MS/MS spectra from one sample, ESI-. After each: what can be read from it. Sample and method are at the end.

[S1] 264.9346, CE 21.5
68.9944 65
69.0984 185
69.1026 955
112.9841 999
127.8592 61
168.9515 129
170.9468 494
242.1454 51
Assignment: Reads as inorganic or metal-containing ion. RT 36.1 min.

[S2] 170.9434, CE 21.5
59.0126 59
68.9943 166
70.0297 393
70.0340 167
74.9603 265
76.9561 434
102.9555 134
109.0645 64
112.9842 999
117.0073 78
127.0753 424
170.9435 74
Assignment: Reads as inorganic or metal-containing ion. The spectrum may be mixed. RT 36.2 min.

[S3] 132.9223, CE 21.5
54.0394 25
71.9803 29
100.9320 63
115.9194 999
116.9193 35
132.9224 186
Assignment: Reads as inorganic or metal-containing ion. A better scan would help confirm this. RT 36.1 min.

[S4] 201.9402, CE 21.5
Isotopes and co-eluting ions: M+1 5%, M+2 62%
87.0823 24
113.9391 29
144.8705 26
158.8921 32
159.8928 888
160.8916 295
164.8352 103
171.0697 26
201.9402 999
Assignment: Reads as inorganic or metal-containing ion. RT 36.1 min.

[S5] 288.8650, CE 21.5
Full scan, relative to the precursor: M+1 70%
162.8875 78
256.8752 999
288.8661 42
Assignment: Reads as inorganic or metal-containing ion. RT 36.2 min.

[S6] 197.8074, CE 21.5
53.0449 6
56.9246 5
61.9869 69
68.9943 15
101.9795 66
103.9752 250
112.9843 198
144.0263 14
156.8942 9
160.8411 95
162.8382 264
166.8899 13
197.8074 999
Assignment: Reads as inorganic or metal-containing ion. RT 36.1 min.

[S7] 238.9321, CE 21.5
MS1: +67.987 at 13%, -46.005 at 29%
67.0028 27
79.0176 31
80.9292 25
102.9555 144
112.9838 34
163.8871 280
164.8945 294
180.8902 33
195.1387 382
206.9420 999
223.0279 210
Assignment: Reads as inorganic or metal-containing ion. RT 36.1 min.

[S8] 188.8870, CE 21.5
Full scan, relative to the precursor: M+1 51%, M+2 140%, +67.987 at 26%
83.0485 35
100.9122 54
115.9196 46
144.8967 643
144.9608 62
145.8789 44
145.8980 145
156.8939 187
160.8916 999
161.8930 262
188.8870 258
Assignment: Reads as inorganic or metal-containing ion. RT 36.1 min.

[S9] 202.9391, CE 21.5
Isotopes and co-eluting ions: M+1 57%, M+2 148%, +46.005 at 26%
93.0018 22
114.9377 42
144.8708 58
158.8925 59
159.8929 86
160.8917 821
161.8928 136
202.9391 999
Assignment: Reads as inorganic or metal-containing ion. RT 36.1 min.

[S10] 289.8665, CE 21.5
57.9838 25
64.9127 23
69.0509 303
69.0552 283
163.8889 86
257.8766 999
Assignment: Reads as inorganic or metal-containing ion. A better scan would help confirm this. RT 36.2 min.

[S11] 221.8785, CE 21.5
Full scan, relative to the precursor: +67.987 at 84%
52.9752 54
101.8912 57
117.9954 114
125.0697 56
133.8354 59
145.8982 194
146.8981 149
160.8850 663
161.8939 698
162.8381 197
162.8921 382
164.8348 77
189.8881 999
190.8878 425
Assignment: Reads as inorganic or metal-containing ion. RT 36.1 min.

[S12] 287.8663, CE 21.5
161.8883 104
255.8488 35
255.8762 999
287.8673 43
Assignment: Reads as inorganic or metal-containing ion. A better scan would help confirm this. RT 36.2 min.

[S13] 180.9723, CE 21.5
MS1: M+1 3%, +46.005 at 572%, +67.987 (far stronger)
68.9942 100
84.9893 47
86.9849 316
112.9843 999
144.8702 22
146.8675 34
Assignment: Reads as inorganic or metal-containing ion. RT 36.2 min.

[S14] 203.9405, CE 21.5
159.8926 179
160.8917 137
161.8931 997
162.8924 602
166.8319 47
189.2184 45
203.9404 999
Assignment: Reads as inorganic or metal-containing ion. RT 36.1 min.

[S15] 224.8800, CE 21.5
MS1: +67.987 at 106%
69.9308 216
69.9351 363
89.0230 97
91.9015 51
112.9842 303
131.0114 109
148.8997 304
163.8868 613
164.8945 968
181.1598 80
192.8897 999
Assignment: Reads as inorganic or metal-containing ion. RT 36.1 min.

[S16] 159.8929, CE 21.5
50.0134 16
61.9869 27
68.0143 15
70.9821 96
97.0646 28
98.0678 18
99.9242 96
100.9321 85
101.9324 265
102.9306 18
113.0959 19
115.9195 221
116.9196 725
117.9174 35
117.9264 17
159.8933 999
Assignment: Reads as inorganic or metal-containing ion. The spectrum may be mixed. RT 36.1 min.

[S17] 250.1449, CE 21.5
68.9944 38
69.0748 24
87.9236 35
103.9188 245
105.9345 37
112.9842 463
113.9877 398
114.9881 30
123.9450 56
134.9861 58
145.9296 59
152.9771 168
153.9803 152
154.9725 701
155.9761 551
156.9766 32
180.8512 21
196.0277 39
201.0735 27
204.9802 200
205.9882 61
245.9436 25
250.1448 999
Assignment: Reads as inorganic or metal-containing ion. The spectrum may be mixed. RT 36.2 min.

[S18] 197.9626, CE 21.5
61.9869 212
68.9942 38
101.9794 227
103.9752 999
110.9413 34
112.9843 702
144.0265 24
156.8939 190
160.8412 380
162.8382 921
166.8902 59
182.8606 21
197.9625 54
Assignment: Reads as inorganic or metal-containing ion. A better scan would help confirm this. The spectrum may be mixed. RT 36.1 min.

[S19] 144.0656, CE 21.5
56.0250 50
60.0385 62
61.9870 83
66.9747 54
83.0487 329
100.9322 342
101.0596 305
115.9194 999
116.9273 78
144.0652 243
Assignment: Reads as inorganic or metal-containing ion. RT 36.1 min.

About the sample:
Source: Solanum lycopersicum
MS platform: Thermo Q Exactive Plus Orbitrap
Study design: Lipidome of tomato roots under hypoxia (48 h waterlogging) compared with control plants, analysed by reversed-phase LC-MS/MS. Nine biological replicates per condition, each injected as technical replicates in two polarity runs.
Method: C30 reversed phase, negative mode
Strain: Moneymaker
Treatment: control (no waterlogging)
Extract: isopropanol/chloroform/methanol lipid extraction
Material: roots
Project: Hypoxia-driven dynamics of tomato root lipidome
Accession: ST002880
